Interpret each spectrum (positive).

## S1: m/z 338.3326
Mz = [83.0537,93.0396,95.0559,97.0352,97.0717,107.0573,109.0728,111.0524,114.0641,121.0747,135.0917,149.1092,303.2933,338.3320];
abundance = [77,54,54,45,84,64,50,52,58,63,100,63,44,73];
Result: Fragments with one fitting formula: 135.0917 C8H11N2+. Retention time: 6.8 min.

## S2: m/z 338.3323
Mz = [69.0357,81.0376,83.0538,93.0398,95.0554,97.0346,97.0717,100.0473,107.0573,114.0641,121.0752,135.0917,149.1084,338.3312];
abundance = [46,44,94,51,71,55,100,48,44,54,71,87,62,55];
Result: Fragments with one fitting formula: 135.0917 C8H11N2+. Retention time: 6.8 min.

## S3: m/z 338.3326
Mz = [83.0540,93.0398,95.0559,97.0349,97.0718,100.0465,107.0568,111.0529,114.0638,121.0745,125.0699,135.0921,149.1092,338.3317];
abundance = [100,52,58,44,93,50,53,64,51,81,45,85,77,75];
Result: Fragments with one fitting formula: 135.0921 C8H11N2+. Retention time: 6.8 min.

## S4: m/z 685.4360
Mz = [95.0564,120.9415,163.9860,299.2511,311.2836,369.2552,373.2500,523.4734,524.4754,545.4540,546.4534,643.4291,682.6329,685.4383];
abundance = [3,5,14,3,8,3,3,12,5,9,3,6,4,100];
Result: Ion formula C42H63NaO4P+; adduct and structure open. Another ion of the same compound would help confirm this. Retention time: 7.0 min.

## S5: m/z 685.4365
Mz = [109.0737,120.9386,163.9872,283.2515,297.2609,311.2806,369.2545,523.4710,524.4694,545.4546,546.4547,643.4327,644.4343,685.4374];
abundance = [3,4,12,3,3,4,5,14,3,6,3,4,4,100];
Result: Ion formula C42H63NaO4P+; adduct and structure open. Another ion of the same compound would help confirm this. Retention time: 7.0 min.

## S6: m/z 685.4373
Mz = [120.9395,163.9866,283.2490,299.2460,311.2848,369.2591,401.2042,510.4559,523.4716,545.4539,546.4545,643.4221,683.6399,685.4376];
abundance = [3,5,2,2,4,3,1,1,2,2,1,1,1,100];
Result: Ion formula probably C37H67O7P2+. This scan alone may not settle the call. Retention time: 7.2 min.

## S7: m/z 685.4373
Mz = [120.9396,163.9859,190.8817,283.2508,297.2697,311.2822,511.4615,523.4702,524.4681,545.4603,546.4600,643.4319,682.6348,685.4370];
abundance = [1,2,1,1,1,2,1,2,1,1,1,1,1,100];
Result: Ion formula probably C37H67O7P2+. This scan alone may not settle the call. Retention time: 7.3 min.

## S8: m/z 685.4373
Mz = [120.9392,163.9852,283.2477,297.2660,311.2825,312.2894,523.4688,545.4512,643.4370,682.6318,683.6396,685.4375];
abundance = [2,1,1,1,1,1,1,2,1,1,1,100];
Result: Ion formula probably C37H67O7P2+. This scan alone may not settle the call. Retention time: 7.3 min.

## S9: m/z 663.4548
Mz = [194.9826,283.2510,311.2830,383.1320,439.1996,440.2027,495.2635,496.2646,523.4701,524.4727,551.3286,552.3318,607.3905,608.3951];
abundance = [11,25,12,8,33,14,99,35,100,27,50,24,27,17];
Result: Tentatively Tris(2,4-di-tert-butylphenyl)phosphate, CC(C)(C)c1ccc(OP(=O)(Oc2ccc(C(C)(C)C)cc2C(C)(C)C)Oc2ccc(C(C)(C)C)cc2C(C)(C)C)c(C(C)(C)C)c1 (C42H63O4P, [M+H]+). Retention time: 7.3 min.

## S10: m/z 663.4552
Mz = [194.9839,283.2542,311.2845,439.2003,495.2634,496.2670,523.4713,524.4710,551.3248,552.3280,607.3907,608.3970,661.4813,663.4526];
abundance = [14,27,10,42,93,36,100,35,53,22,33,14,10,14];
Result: Tentatively Tris(2,4-di-tert-butylphenyl)phosphate, CC(C)(C)c1ccc(OP(=O)(Oc2ccc(C(C)(C)C)cc2C(C)(C)C)Oc2ccc(C(C)(C)C)cc2C(C)(C)C)c(C(C)(C)C)c1 (C42H63O4P, [M+H]+). Retention time: 7.3 min.

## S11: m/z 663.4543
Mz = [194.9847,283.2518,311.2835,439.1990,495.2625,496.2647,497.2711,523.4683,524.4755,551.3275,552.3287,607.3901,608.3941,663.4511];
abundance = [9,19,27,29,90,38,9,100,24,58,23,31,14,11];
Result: Tentatively Tris(2,4-di-tert-butylphenyl)phosphate, CC(C)(C)c1ccc(OP(=O)(Oc2ccc(C(C)(C)C)cc2C(C)(C)C)Oc2ccc(C(C)(C)C)cc2C(C)(C)C)c(C(C)(C)C)c1 (C42H63O4P, [M+H]+). Retention time: 7.4 min.

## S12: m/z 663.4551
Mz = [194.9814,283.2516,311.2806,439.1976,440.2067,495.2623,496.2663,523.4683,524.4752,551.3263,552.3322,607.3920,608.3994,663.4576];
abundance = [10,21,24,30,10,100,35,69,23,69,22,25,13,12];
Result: Tentatively Tris(2,4-di-tert-butylphenyl)phosphate, CC(C)(C)c1ccc(OP(=O)(Oc2ccc(C(C)(C)C)cc2C(C)(C)C)Oc2ccc(C(C)(C)C)cc2C(C)(C)C)c(C(C)(C)C)c1 (C42H63O4P, [M+H]+). Retention time: 7.4 min.

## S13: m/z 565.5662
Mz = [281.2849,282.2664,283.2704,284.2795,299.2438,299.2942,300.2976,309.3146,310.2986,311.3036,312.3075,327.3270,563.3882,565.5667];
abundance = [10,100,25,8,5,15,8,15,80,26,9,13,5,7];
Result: Tentative formulas, best first: C36H73N2O2+, score 0.12. Retention time: 7.5 min.

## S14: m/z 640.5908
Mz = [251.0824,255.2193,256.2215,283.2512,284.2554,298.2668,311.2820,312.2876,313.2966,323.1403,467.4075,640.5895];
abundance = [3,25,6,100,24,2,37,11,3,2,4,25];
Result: Ion formula probably C39H78NO5+. Confidence 0.69. Retention time: 7.6 min.

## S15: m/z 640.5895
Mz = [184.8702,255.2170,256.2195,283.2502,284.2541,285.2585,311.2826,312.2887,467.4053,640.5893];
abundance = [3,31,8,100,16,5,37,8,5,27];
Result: Ion formula probably C39H78NO5+. Confidence 0.69. Retention time: 7.6 min.

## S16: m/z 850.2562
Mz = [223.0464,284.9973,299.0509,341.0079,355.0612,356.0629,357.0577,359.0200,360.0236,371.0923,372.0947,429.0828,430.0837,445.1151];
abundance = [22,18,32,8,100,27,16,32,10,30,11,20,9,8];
assignment = ["","","","","","","","","","C23H15O5+","","C21H17O10+","",""]
Result: Ion formula probably C42H44NO18+. Another ion of the same compound would help confirm this. Confidence 0.78. Retention time: 7.6 min.

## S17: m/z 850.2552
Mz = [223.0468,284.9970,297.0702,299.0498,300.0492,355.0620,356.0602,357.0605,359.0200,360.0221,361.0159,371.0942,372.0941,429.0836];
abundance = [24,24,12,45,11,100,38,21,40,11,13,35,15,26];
assignment = ["C10H9NO5+•","C6H7NO12+•","","","","","C14H14NO10+","C18H13O8+","","","","","","C24H15NO7+•"]
Result: Ion formula probably C42H44NO18+. Another ion of the same compound would help confirm this. Confidence 0.77. Retention time: 7.7 min.

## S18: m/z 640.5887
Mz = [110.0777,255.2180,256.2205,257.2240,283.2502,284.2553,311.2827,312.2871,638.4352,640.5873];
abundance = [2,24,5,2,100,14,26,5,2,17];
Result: Ion formula probably C39H78NO5+. Confidence 0.69. Retention time: 7.7 min.

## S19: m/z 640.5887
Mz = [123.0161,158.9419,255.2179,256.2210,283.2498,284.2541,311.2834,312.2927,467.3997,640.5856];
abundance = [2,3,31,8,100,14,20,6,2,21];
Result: Ion formula probably C39H78NO5+. Confidence 0.69. Retention time: 7.7 min.

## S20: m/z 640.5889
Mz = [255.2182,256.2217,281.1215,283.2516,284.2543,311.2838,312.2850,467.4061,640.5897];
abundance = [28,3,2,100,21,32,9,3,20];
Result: Ion formula probably C39H78NO5+. Retention time: 7.8 min.

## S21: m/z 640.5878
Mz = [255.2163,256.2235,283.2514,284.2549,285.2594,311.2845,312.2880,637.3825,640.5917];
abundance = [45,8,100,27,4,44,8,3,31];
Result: Ion formula probably C39H78NO5+. Retention time: 7.8 min.

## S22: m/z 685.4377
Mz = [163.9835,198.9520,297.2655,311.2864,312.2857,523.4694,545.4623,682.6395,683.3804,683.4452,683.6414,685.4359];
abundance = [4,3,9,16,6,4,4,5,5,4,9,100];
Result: Ion formula C42H63NaO4P+; adduct and structure open. Another ion of the same compound would help confirm this. Retention time: 7.8 min.

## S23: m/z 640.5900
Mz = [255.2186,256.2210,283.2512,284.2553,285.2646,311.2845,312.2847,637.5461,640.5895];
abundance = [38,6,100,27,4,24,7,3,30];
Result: Ion formula probably C39H78NO5+. Confidence 0.69. Retention time: 7.8 min.

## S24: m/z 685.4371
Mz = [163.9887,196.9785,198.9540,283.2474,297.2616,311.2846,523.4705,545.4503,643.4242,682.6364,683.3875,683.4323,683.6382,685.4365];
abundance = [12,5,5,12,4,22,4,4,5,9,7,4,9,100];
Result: Ion formula C42H63NaO4P+; adduct and structure open. Another ion of the same compound would help confirm this. Retention time: 7.9 min.

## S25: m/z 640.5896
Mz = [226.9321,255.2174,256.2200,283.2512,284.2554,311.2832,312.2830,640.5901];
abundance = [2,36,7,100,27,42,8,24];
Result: Ion formula probably C39H78NO5+. Retention time: 7.9 min.

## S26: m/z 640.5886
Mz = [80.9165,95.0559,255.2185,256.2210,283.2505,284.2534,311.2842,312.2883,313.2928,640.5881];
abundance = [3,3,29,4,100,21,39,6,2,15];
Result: Ion formula probably C39H78NO5+. Confidence 0.69. Retention time: 7.9 min.

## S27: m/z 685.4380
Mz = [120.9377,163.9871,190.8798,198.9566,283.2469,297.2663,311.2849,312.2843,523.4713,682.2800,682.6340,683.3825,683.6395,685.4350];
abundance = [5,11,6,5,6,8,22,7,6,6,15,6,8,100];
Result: Ion formula C42H63NaO4P+; adduct and structure open. Another ion of the same compound would help confirm this. Retention time: 7.9 min.

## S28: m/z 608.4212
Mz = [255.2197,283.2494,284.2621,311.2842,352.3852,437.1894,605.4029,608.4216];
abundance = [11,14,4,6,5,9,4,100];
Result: Ion formula probably C31H64NO6P2+. This scan alone may not settle the call. Retention time: 8.0 min.

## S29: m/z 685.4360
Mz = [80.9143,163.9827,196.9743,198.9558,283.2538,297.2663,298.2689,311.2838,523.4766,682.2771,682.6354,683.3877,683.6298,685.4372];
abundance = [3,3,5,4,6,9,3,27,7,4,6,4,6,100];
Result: Ion formula C42H63NaO4P+; adduct and structure open. Another ion of the same compound would help confirm this. Retention time: 8.0 min.

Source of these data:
Organism: Micrococcus sp.
MS platform: impact HD
This injection: material: culture extract of skin isolate; medium: TSB; extract: SPE HLB, 100% MeOH elution; setting: human skin isolate
Study: Human Skin Microbiome Isolates
